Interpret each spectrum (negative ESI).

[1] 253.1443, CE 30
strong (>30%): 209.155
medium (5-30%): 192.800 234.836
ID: Likely formula C14H22O4 ([M-H]-, ion C14H21O4-). Confidence 0.85. The spectrum may be mixed. It comes off at 12.5 min.
Peak formulas, by exact mass: 209.155: C13H21O2-
Chance of each structure for C14H22O4 [M-H]-: C=C1C(=O)OC(CCCCCCCC)C1C(=O)O, p=26% | 4-methyl-2-octyl-5-oxo-2H-furan-3-carboxylic acid, CCCCCCCCC1OC(=O)C(C)=C1C(=O)O, p=4% | other, p=70%

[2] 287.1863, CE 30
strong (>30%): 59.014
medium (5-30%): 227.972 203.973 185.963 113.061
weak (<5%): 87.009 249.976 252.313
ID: Tentative composition C15H27O5-. This ion alone may not settle the call. Confidence 0.81. The spectrum may be mixed. It comes off at 12.5 min.
Peak formulas, by exact mass: 59.014: C2H3O2- | 87.009: C3H3O3- | 113.061: C6H9O2-

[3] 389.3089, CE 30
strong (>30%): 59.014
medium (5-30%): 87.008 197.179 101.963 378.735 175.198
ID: Formula candidates: C22H45O3S- (56% of fragment height). The spectrum may be mixed. It comes off at 12.5 min.

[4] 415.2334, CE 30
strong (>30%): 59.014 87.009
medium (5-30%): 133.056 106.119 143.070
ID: Tentative composition C21H35O8-. Confidence 0.57. The spectrum may be mixed. It comes off at 12.5 min.
Peak formulas, by exact mass: 59.014: C2H3O2- | 87.009: C3H3O3-

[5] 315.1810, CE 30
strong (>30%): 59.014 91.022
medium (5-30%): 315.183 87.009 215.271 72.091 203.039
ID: Composition C16H27O6-; not identified further. A better scan would help confirm this. Confidence 0.97. The spectrum may be mixed. It comes off at 12.5 min.
Peak formulas, by exact mass: 59.014: C2H3O2- | 87.009: C3H3O3- | 315.183: C16H27O6- precursor

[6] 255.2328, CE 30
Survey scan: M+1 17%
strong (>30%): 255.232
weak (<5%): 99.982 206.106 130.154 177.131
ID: Tentative composition C16H31O2-. A better scan would help confirm this. It comes off at 12.5 min.

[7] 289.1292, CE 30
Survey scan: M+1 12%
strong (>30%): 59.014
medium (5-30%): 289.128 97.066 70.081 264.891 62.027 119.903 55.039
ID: Tentative composition C13H21O7-. Confidence 0.65. It comes off at 12.5 min.
Peak formulas, by exact mass: 59.014: C2H3O2- | 97.066: C6H9O- | 289.128: C13H21O7- precursor

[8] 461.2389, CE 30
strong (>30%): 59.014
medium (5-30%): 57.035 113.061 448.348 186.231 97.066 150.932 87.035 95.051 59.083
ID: Composition C22H37O10-; not identified further. A better scan would help confirm this. Confidence 0.94. The spectrum may be mixed. It comes off at 12.5 min.
Peak formulas, by exact mass: 57.035: C3H5O- | 59.014: C2H3O2- | 97.066: C6H9O- | 113.061: C6H9O2-

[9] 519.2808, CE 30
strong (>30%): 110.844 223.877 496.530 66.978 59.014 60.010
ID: Tentative composition C25H43O11-. A better scan would help confirm this. Much of the strong signal is not assigned to this ion. The spectrum may be mixed. It comes off at 12.5 min.

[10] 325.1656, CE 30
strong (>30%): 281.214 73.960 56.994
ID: Tentative composition C17H25O6-. A better scan would help confirm this. The spectrum may be mixed. It comes off at 12.5 min.

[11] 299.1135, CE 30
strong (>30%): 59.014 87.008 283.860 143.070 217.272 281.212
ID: Tentative composition C14H19O7-. A better scan would help confirm this. The spectrum may be mixed. It comes off at 12.5 min.

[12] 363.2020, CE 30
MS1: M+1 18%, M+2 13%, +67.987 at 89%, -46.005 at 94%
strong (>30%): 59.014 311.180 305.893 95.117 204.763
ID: Tentative composition C17H31O8-. Much of the strong signal is not assigned to this ion. It comes off at 12.5 min.

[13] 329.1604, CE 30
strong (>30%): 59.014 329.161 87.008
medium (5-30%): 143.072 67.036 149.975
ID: Tentative composition C16H25O7-. Confidence 0.64. The spectrum may be mixed. It comes off at 12.5 min.
Peak formulas, by exact mass: 59.014: C2H3O2- | 87.008: C3H3O3- | 143.072: C7H11O3- | 329.161: C16H25O7- precursor

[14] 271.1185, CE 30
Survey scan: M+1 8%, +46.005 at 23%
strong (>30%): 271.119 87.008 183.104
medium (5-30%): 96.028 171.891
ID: Tentative composition C13H19O6-. A better scan would help confirm this. It comes off at 12.5 min.

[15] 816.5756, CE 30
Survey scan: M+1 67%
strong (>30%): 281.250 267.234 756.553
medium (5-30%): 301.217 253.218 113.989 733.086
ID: Composition C44H83NO10P-; not identified further. A better scan would help confirm this. It comes off at 12.5 min.

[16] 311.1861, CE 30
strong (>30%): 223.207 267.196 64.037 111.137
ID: Likely formula C17H28O5 ([M-H]-, ion C17H27O5-). Confidence 0.75. The spectrum may be mixed. It comes off at 12.5 min.
Peak formulas, by exact mass: 223.207: C15H27O- | 267.196: C16H27O3-
Chance of each structure for C17H28O5 [M-H]-: COC(C)(C)CCCC(C)CC=C(C(=O)O)C(C)=CC(=O)O, p=47% | other, p=53%

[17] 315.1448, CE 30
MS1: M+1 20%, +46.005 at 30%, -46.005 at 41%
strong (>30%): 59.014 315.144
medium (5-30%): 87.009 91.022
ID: Tentative composition C15H23O7-. A better scan would help confirm this. Confidence 0.90. It comes off at 12.5 min.
Peak formulas, by exact mass: 59.014: C2H3O2- | 87.009: C3H3O3- | 315.144: C15H23O7- precursor

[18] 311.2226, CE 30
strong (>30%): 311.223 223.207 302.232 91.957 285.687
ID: Tentative composition C18H31O4-. The spectrum may be mixed. It comes off at 12.5 min.

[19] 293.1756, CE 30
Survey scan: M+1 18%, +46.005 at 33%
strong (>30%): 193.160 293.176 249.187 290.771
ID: Likely formula C17H26O4 ([M-H]-, ion C17H25O4-). Confidence 0.87. It comes off at 12.5 min.
Peak formulas, by exact mass: 193.160: C13H21O- | 293.176: C17H25O4- precursor

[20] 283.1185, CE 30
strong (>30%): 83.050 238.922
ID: Tentative composition C14H19O6-. A better scan would help confirm this. Confidence 0.88. The spectrum may be mixed. It comes off at 12.5 min.
Peak formulas, by exact mass: 83.050: C5H7O-

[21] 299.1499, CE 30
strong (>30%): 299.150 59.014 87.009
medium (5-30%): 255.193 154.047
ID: Tentative composition C15H23O6-. Confidence 0.60. The spectrum may be mixed. It comes off at 12.5 min.
Peak formulas, by exact mass: 59.014: C2H3O2- | 87.009: C3H3O3- | 299.150: C15H23O6- precursor

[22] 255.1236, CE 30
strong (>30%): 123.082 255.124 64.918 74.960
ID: Composition C13H19O5-; not identified further. The spectrum may be mixed. It comes off at 12.5 min.

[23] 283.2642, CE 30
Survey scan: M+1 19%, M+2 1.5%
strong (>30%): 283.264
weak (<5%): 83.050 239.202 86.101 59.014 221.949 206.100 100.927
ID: Tentative composition C18H35O2-. Possibly formed in the source. Confidence 0.69. It comes off at 12.5 min.
Peak formulas, by exact mass: 59.014: C2H3O2- | 83.050: C5H7O- | 239.202: C15H27O2- | 283.264: C18H35O2- precursor

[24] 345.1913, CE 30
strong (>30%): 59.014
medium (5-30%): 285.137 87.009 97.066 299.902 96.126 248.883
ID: Tentative composition C17H29O7-. Confidence 0.85. The spectrum may be mixed. It comes off at 12.5 min.
Peak formulas, by exact mass: 59.014: C2H3O2- | 87.009: C3H3O3- | 97.066: C6H9O-

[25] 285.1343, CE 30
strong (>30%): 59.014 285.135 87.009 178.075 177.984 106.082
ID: Tentative composition C14H21O6-. Confidence 0.85. The spectrum may be mixed. It comes off at 12.5 min.
Peak formulas, by exact mass: 59.014: C2H3O2- | 87.009: C3H3O3- | 285.135: C14H21O6- precursor

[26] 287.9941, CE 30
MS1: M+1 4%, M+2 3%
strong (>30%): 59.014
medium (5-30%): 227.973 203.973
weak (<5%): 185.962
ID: Losses from the precursor: C2H4O2 to 227.973. Formula candidates: C8H8N3O5P2- (88% of fragment height); C6H11NO8PS- (94% of fragment height). Top candidate: [M-H]- of C8H9N3O5P2. Assuming C8H8N3O5P2-: assigned ions: 227.973 C6H4N3O3P2-, 203.973 C4H4N3O3P2-, 59.014 C2H3O2-. It comes off at 12.5 min.

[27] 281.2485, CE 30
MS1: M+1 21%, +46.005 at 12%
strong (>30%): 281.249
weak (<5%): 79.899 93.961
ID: Tentative composition C18H33O2-. A better scan would help confirm this. It comes off at 12.5 min.

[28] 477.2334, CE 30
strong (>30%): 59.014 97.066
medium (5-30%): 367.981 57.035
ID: Tentative composition C22H37O11-. Confidence 0.80. The spectrum may be mixed. It comes off at 12.5 min.
Peak formulas, by exact mass: 57.035: C3H5O- | 59.014: C2H3O2- | 97.066: C6H9O-

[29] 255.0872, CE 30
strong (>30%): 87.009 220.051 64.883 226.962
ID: Composition C12H15O6-; not identified further. The spectrum may be mixed. It comes off at 12.5 min.

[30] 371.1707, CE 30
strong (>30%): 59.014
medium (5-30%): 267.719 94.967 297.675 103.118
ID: Tentative composition C18H27O8-. Confidence 0.73. The spectrum may be mixed. It comes off at 12.5 min.
Peak formulas, by exact mass: 59.014: C2H3O2-

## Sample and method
Sample origin: Caenorhabditis elegans
Mass spectrometer: Thermo Orbitrap ID-X Tribrid
Run details: method: negative mode lipidomics, C18; material: whole worms (day 1 adults); time: day 1 adult; genotype: wild type; medium: NGM plates with OP50, 51 mM NaCl; sample source: C.Elegans tissue
Project: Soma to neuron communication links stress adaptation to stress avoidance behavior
